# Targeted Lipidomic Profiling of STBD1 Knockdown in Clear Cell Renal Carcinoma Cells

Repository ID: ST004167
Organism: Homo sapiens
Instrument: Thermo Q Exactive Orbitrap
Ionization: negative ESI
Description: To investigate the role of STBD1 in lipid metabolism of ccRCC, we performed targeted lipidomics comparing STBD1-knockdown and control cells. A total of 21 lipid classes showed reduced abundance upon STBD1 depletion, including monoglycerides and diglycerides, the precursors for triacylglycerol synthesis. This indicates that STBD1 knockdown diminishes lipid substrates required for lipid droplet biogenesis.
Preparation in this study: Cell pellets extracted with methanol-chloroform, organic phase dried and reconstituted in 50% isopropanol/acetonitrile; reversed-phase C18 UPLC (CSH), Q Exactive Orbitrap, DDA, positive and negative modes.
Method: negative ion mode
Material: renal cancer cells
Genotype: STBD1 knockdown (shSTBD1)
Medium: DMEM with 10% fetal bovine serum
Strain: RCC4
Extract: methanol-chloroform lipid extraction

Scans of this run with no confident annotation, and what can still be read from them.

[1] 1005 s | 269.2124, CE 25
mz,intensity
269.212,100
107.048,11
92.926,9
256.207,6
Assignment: Ion formula probably C16H29O3-. A better scan would help confirm this. The spectrum may be mixed.

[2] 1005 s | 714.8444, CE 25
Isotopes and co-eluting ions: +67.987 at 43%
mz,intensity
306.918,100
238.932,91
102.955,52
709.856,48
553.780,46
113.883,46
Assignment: Likely salt cluster ion: C10H10O20ClNa10-.

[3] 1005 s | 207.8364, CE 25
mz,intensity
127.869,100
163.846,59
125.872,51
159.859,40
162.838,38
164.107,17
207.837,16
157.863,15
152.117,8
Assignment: Reads as inorganic or metal-containing ion.

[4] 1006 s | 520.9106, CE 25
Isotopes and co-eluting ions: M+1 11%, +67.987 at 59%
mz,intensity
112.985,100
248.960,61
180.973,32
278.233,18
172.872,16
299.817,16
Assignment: Reads as inorganic or metal-containing ion.

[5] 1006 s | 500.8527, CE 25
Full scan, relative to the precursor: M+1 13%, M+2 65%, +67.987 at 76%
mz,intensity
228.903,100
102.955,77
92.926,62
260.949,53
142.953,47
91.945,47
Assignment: Reads as inorganic or metal-containing ion. A better scan would help confirm this.

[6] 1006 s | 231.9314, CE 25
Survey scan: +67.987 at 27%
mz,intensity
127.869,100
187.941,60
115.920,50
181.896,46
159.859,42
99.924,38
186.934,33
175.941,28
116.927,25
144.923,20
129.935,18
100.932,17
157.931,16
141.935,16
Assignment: Reads as inorganic or metal-containing ion.

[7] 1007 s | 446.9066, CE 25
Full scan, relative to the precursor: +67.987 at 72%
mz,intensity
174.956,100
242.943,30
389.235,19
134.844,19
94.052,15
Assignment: Reads as inorganic or metal-containing ion.

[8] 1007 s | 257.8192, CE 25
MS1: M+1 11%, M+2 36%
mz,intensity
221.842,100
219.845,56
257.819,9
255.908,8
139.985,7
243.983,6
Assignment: Reads as inorganic or metal-containing ion.

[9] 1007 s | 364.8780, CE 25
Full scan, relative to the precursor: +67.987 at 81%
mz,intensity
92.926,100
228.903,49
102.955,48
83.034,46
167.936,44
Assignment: Reads as inorganic or metal-containing ion.

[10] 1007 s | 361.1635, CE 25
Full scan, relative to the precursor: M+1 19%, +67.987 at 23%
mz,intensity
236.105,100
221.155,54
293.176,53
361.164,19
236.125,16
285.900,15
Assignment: Ion C18H26NaO6-, likely [M-H+HCOONa]- of C17H26O4; structure open. Another ion of the same compound would help confirm this.

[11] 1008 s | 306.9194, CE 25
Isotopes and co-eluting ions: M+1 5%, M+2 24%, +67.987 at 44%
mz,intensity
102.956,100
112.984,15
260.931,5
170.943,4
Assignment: Reads as inorganic or metal-containing ion.

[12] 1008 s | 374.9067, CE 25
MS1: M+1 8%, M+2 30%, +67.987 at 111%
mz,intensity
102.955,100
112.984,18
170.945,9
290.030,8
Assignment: Likely salt cluster ion: C5H5O10ClNa5-.

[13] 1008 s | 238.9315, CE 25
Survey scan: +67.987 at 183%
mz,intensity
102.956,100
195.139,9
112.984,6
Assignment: Reads as inorganic or metal-containing ion. A better scan would help confirm this.

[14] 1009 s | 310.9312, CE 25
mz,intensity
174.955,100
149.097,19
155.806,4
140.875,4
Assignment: Reads as inorganic or metal-containing ion. The spectrum may be mixed.

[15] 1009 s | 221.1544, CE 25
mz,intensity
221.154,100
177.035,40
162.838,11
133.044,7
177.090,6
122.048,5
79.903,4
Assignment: Reads as inorganic or metal-containing ion. A better scan would help confirm this. The spectrum may be mixed.

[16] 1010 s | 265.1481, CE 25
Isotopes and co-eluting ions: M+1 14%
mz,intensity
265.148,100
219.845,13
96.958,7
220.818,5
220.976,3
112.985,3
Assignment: Reads as inorganic or metal-containing ion. A better scan would help confirm this.

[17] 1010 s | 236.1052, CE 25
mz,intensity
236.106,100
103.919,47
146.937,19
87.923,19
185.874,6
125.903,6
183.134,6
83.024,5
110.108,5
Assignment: Reads as inorganic or metal-containing ion. A better scan would help confirm this. The spectrum may be mixed.

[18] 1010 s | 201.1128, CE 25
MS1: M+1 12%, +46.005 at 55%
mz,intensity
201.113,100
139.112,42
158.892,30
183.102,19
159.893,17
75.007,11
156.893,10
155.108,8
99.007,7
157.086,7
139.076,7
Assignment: Mass differences fit H2O to 183.102, CH2O2 to 155.108. Ion formula probably C10H17O4-. A better scan would help confirm this.

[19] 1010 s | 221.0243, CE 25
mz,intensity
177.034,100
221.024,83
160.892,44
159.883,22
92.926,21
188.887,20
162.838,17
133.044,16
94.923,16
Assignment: Reads as inorganic or metal-containing ion. The spectrum may be mixed.

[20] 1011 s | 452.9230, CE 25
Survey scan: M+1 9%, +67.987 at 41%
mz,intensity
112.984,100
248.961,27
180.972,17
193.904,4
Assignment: Reads as inorganic or metal-containing ion.

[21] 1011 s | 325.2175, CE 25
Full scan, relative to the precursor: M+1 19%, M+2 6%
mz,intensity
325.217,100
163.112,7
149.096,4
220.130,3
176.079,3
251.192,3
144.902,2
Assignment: Composition C22H29O2-; not identified further. A better scan would help confirm this.

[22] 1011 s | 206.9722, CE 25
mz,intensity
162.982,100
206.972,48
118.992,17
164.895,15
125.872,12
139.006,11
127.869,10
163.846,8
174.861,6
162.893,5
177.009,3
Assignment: Reads as inorganic or metal-containing ion.

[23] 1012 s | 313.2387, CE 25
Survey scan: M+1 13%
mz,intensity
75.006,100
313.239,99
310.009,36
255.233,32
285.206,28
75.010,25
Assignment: Mass differences fit C2H4 to 285.206. Fragments: 285.206 C16H29O4-, 255.233 C16H31O2-. Ion formula probably C18H33O4-.

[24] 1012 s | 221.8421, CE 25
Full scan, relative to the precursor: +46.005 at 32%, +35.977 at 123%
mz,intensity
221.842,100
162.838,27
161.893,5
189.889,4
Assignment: Reads as inorganic or metal-containing ion.

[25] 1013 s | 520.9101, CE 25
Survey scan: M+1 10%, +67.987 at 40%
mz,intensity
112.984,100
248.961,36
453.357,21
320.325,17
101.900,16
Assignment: Reads as inorganic or metal-containing ion.

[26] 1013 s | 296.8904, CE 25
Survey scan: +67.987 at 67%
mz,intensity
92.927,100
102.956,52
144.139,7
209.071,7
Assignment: Likely salt cluster ion: C3H3O6Cl2Na4-. A better scan would help confirm this.

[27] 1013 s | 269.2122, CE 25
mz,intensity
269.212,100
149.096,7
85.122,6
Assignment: Ion formula probably C16H29O3-. A better scan would help confirm this. The spectrum may be mixed.

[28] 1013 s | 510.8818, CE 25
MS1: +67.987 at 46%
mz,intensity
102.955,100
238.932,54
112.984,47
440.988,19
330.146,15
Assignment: Reads as inorganic or metal-containing ion.

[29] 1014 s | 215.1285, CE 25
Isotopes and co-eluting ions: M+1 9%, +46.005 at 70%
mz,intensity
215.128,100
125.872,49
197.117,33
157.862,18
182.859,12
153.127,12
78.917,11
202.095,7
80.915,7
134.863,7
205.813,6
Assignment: Mass differences fit H2O to 197.117. Ion formula probably C11H19O4-. This spectrum alone may not be enough to confirm it.
